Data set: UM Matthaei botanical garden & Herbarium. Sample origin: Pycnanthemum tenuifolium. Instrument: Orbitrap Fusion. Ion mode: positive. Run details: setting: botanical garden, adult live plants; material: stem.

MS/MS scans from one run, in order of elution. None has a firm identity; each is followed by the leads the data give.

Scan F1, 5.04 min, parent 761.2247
232.246	3
238.011	2
307.058	13 C16H12NaO5+
331.099	16 C12H20NaO9+
364.311	3
477.158	39 C18H30NaO13+
615.167	11 C28H32NaO14+ (C6H10O4 lost)
761.225	100 C34H42NaO18+ precursor
-> [M+Na]+ of C34H42O18; a weak lead is COc1cc(O)c2c(=O)cc(-c3ccc(OC4OC(COC5OC(C)C(O)C(O)C5O)C(O)C(O)C4OC4OC(C)C(O)C(O)C4O)cc3)oc2c1 or something close to it.
Candidates for C34H42O18 [M+Na]+, with the chance of each: COc1ccc(-c2cc(=O)c3c(O)cc(OC4OC(COC5OC(C)C(O)C(O)C5O)C(O)C(O)C4OC4OC(C)C(O)C(O)C4O)cc3o2)cc1: 0.07 | CC1OC(OCC2OC(OC3=C(c4ccc(O)cc4)Cc4cc(O)cc(O)c4C3=O)C(OC3OC(C)C(O)C(O)C3O)C(O)C2O)C(O)C(O)C1O: 0.05 | COc1c(OC2OC(COC3OC(C)C(OC4OC(C)C(O)C(O)C4O)C(O)C3O)C(O)C(O)C2O)ccc2c(=O)c(O)c(-c3ccccc3)oc12: 0.05 | COc1cc(O)c2c(=O)cc(-c3ccc(OC4OC(COC5OC(C)C(O)C(O)C5O)C(O)C(O)C4OC4OC(C)C(O)C(O)C4O)cc3)oc2c1: 0.05 | something else: 0.78

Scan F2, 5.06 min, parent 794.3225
131.049	12 C9H7O+
137.060	18 C8H9O2+
163.075	46 C10H11O2+
167.070	35 C9H11O3+
179.070	10 C10H11O3+
181.049	50 C9H9O4+
191.070	100 C11H11O3+
193.086	11 C11H13O3+
205.086	14 C12H13O3+
209.080	15 C11H13O4+
219.103	9 C13H15O3+
233.082	9 C13H13O4+
235.096	13 C13H15O4+
263.091	38 C14H15O5+
334.972	10 C6H7O16+
357.134	11 C20H21O6+
385.128	24 C21H21O7+
417.153	30 C22H25O8+
-> Ion C38H52NO17+, likely [M+NH4]+ of C38H48O17; structure open. Class: Lignan glycosides.

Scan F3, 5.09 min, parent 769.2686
85.004	5
123.129	7
203.053	15 C6H12NaO6+
410.136	8
430.257	6 C22H38O8+•
574.201	14 C27H35NaO12+•
747.521	9
769.266	100 C37H46NaO16+ precursor
-> Ion C37H46NaO16+, likely [M+Na]+ of C37H46O16; structure open. Class: Lignan glycosides. A better scan would help confirm this.

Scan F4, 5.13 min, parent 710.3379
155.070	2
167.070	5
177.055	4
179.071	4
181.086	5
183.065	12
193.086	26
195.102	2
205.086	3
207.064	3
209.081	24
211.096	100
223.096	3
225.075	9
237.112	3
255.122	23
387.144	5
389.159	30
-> Formula candidates: C35H52NO14+ (100% of fragment height). The first would be C35H48O14 as [M+NH4]+. Assuming C35H52NO14+: fragment formulas: 389.159 C21H25O7+, 387.144 C21H23O7+, 255.122 C13H19O5+, 225.075 C11H13O5+, 211.096 C11H15O4+, 209.081 C11H13O4+, 193.086 C11H13O3+, 183.065 C9H11O4+, 181.086 C10H13O3+, 179.071 C10H11O3+, 167.070 C9H11O3+.

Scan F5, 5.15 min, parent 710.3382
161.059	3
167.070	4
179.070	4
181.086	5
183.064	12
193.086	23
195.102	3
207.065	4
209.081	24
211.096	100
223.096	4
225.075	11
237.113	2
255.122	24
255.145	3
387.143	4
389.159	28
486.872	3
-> Formula candidates: C35H52NO14+ (89% of fragment height).

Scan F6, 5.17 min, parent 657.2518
55.932	2
79.075	2
103.107	2
103.942	2
205.047	37 C9H10NaO4+
234.085	7 C11H15NaO4+•
244.766	2
247.094	5 C12H16NaO4+
249.072	3
264.958	2
415.135	22 C20H24NaO8+
429.099	3 C16H22NaO12+
429.151	23 C21H26NaO8+
445.146	3 C21H26NaO9+
458.134	2
460.169	5 C22H29NaO9+•
461.176	3
657.250	100 C32H42NaO13+ precursor
-> Ion C32H42NaO13+, likely [M+Na]+ of C32H42O13; structure open.
Candidates for C32H42O13 [M+Na]+, with the chance of each: COc1cc(C(O)C(CO)Oc2c(OC)cc(C(O)C(CO)Oc3c(OC)cc(CCCO)cc3OC)cc2OC)ccc1O (in silico): 0.13 | something else: 0.87

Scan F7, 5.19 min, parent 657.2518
82.025	3
205.047	34 C9H10NaO4+
234.086	7 C11H15NaO4+•
247.094	8 C12H16NaO4+
415.136	21 C20H24NaO8+
427.135	3 C21H24NaO8+
429.151	17 C21H26NaO8+
460.173	3
657.252	100 C32H42NaO13+ precursor
-> Ion C32H42NaO13+, likely [M+Na]+ of C32H42O13; structure open.
Candidates for C32H42O13 [M+Na]+, with the chance of each: COc1cc(C(O)C(CO)Oc2c(OC)cc(C(O)C(CO)Oc3c(OC)cc(CCCO)cc3OC)cc2OC)ccc1O (in silico): 0.13 | something else: 0.87

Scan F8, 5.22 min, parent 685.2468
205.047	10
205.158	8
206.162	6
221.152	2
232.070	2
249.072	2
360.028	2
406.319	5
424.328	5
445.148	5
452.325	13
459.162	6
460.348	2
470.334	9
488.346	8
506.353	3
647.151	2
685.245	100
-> The ion is C33H42NaO14+. A better scan would help confirm this.

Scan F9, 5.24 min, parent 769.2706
71.955	4
185.043	4 C6H10NaO5+
201.037	9 C6H10NaO6+
203.053	19 C6H12NaO6+
285.075	62 C16H13O5+
328.350	4
410.134	16
411.142	7 C21H24NaO7+
559.194	14 C30H32NaO9+
769.267	100 C37H46NaO16+ precursor
-> Ion C37H46NaO16+, likely [M+Na]+ of C37H46O16; structure open. Class: Lignan glycosides. A better scan would help confirm this.

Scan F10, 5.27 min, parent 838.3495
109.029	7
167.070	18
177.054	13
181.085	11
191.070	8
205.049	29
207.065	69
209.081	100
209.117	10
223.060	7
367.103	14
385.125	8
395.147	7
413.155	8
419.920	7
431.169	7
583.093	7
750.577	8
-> By mass alone: 109.029 C6H5O2+.

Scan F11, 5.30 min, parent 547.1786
82.909	8
100.886	6
194.210	8
291.102	8 C19H15O3+
294.088	35 C18H14O4+•
307.099	9
309.112	15 C19H17O4+
325.108	12 C19H17O5+
326.114	11 C19H18O5+•
337.107	23 C20H17O5+
338.115	11 C20H18O5+•
341.137	73 C20H21O5+
342.379	8
357.133	13 C20H21O6+ (C7H10O6 lost)
367.118	14 C21H19O6+ (C6H12O6 lost)
369.133	63 C21H21O6+ (C6H10O6 lost)
385.130	16 C21H21O7+ (C6H10O5 lost)
547.179	100 C27H31O12+ precursor
-> Ion formula probably C27H31O12+.

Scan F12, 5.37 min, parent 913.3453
122.981	3
205.047	28
234.087	3
247.094	4 C9H15N2O6+
249.072	9 C8H13N2O7+
276.815	3
350.275	3
355.900	3
445.145	15
457.146	8
459.162	16 C19H27N2O11+
460.330	3
473.178	36 C20H29N2O11+
475.159	4 C24H27O10+
590.252	3
671.228	8 C29H39N2O16+
685.244	12 C30H41N2O16+
913.344	100 C41H57N2O21+ precursor
-> Ion formula probably C41H57N2O21+. Another ion of the same compound would help confirm this.

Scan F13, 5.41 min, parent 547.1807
267.101	4 C17H15O3+
294.089	15 C18H14O4+•
309.112	6 C19H17O4+
323.093	5 C19H15O5+
325.107	7 C19H17O5+
326.115	12 C19H18O5+•
337.107	16 C20H17O5+
338.115	5 C20H18O5+•
339.121	4 C20H19O5+
341.100	9
341.138	45 C20H21O5+
353.101	4 C20H17O6+ (C7H14O6 lost)
355.116	4
357.133	7 C20H21O6+ (C7H10O6 lost)
367.117	11 C21H19O6+ (C6H12O6 lost)
369.133	37 C21H21O6+ (C6H10O6 lost)
385.126	18
547.180	100 C27H31O12+ precursor
-> Ion formula probably C27H31O12+.

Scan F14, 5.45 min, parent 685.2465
69.966	2
74.097	3
204.959	3
205.047	100 C9H10NaO4+
233.079	7 C11H14NaO4+
234.086	4
247.094	17 C12H16NaO4+
251.125	4
443.131	4 C21H24NaO9+
457.145	4
460.168	14
461.176	4
581.121	3
629.787	3
667.991	3
685.245	53 C33H42NaO14+ precursor
-> Ion C33H42NaO14+, likely [M+Na]+ of C33H42O14; structure open.

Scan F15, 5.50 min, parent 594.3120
85.029	5 C4H5O2+
105.018	2
127.039	2
129.055	2
195.138	4 C12H19O2+
213.148	3
275.200	12 C18H27O2+
285.075	80 C16H13O5+
286.079	100
293.211	5 C18H29O3+
335.009	2
447.127	11
448.132	49
-> Ion C27H48NO13+, likely [M+NH4]+ of C27H44O13; structure open. A better scan would help confirm this.

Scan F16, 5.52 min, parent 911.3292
88.886	3
100.111	3
116.963	3
129.077	2
186.875	3
205.047	11 C6H14KO5+
323.333	3
334.994	9
335.032	5 C17H12KO5+
457.146	31 C19H30KO10+
472.440	3
473.178	100 C20H34KO10+
475.156	8
681.452	3
686.253	7
746.137	6
911.331	31 C41H60KO20+ precursor
-> Ion formula probably C41H60KO20+. Another ion of the same compound would help confirm this.

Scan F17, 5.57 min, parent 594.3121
85.029	8 C4H5O2+
105.018	3
107.086	3
127.039	5 C6H7O3+
145.049	3
189.112	6 C9H17O4+
195.137	5 C12H19O2+
213.148	3
235.169	3
257.190	4
275.200	36 C18H27O2+
277.216	3
285.075	82 C16H13O5+
286.079	100
293.211	20 C18H29O3+
335.013	4
447.128	11
448.131	50
-> Ion C27H48NO13+, likely [M+NH4]+ of C27H44O13; structure open. A better scan would help confirm this.

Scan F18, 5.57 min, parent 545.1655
85.029	10 C4H5O2+
264.077	10
265.086	9 C17H13O3+
279.101	12 C18H15O3+
292.072	46 C18H12O4+•
307.095	22
321.074	9 C19H13O5+
323.092	19 C19H15O5+
324.100	8
335.092	27 C20H15O5+
336.099	15 C20H16O5+•
339.123	100 C20H19O5+
351.085	7 C20H15O6+ (C7H14O6 lost)
355.117	8 C20H19O6+ (C7H10O6 lost)
365.100	21
367.117	63 C21H19O6+ (C6H10O6 lost)
383.113	17 C21H19O7+ (C6H10O5 lost)
545.163	55 C27H29O12+ precursor
-> Ion formula probably C27H29O12+.

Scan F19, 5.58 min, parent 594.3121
85.029	5 C4H5O2+
127.039	2
189.112	2
275.200	17 C18H27O2+
277.218	2
285.075	73 C16H13O5+
286.079	100
293.211	8 C18H29O3+
447.128	14
448.132	44
-> Ion C27H48NO13+, likely [M+NH4]+ of C27H44O13; structure open. A better scan would help confirm this.

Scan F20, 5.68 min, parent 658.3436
81.034	14 C5H5O+
81.070	13 C6H9+
109.029	22 C6H5O2+
109.102	15 C8H13+
127.039	33 C6H7O3+
149.133	15 C11H17+
155.106	22 C9H15O2+
173.117	63 C9H17O3+
189.112	16 C9H17O4+
195.138	32 C12H19O2+
213.148	23 C12H21O3+
275.200	100 C18H27O2+
293.212	17 C18H29O3+
299.149	73 C15H23O6+
321.170	15 C18H25O5+
339.180	82 C18H27O6+
401.232	15 C24H33O5+
437.252	14 C24H37O7+
-> Ion C32H52NO13+, likely [M+NH4]+ of C32H48O13; structure open. A better scan would help confirm this.

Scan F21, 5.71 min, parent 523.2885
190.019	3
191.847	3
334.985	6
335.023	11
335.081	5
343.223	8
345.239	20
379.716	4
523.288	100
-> Ion formula probably C26H44NaO9+.

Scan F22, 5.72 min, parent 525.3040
51.071	4
101.088	4
334.968	4
335.004	14
335.065	6
345.239	8 C20H34NaO3+ (C6H12O6 lost)
347.255	29 C20H36NaO3+ (C6H10O6 lost)
501.378	4
525.303	100 C26H46NaO9+ precursor
-> Ion C26H46NaO9+, likely [M+Na]+ of C26H46O9; structure open. Class: Prenol lipids. A better scan would help confirm this.

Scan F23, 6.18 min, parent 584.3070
53.974	3
79.059	3
82.944	3
85.029	4
107.086	6 C8H11+
127.039	4 C6H7O3+
142.056	5
145.101	4
173.132	5 C13H17+
193.122	5 C12H17O2+
227.180	6 C17H23+
255.211	53 C19H27+
283.205	9 C20H27O+
301.216	100 C20H29O2+
335.069	7
335.105	17
335.156	4
-> Ion C29H46NO11+, likely [M+NH4]+ of C29H42O11; structure open.
Candidates for C29H42O11 [M+NH4]+, with the chance of each: C=C1CCC2C(C)(COC3OC(COC(=O)CC(=O)O)C(O)C(O)C3O)CCCC2(C)C1CCC1=CCOC1=O: 0.08 | C=C1C2CCC3C4(C)CCCC(C)(C(=O)OC5OC(CO)C(O)C(O)C5O)C4CCC3(C2)C1OC(=O)CC(=O)O: 0.05 | something else: 0.87

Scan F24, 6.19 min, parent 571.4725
55.055	15 C4H7+
57.071	13 C4H9+
67.055	16 C5H7+
69.071	28 C5H9+
79.055	16 C6H7+
81.070	14 C6H9+
83.086	31 C6H11+
93.070	29 C7H9+
95.086	20 C7H11+
97.101	30 C7H13+
107.086	26 C8H11+
109.101	14 C8H13+
121.101	20 C9H13+
135.116	14 C10H15+
335.116	28
423.233	20
509.305	23
571.472	100 C37H63O4+ precursor
-> Ion formula probably C37H63O4+.

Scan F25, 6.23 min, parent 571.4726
55.055	14 C4H7+
57.071	16 C4H9+
69.071	32 C5H9+
81.070	18 C6H9+
83.086	39 C6H11+
93.070	18 C7H9+
95.086	19 C7H11+
97.101	34 C7H13+
107.085	15 C8H11+
109.101	13 C8H13+
111.117	12 C8H15+
121.101	26 C9H13+
135.117	15 C10H15+
261.222	13 C18H29O+
335.073	16
335.113	29
509.305	18
571.472	100 C37H63O4+ precursor
-> Ion formula probably C37H63O4+.
